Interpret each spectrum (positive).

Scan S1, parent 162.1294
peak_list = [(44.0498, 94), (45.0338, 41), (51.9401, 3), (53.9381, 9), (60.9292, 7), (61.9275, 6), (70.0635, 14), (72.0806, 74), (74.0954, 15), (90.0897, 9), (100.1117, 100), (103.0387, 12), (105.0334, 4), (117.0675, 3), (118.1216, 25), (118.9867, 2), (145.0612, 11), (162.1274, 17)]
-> Low-mass fragments fit 100.1117 C6H14N+, 74.0954 C4H12N+, 72.0806 C4H10N+, 44.0498 C2H6N+.

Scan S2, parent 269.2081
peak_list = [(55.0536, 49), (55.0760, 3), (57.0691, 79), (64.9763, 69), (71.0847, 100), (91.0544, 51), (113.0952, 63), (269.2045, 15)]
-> Low-mass fragments fit 71.0847 C5H11+, 57.0691 C4H9+, 55.0536 C4H7+.

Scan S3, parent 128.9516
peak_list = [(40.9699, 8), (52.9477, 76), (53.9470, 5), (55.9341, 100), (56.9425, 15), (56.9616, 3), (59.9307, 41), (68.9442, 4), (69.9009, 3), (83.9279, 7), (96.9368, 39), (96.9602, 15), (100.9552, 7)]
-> Likely inorganic or metal-containing ion. (p = 0.80).

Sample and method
Source: Homo sapiens
MS platform: 6545 Q-TOF LC/MS
Project: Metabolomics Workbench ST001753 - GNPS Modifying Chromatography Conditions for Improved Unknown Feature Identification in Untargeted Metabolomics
Keywords: GNPS
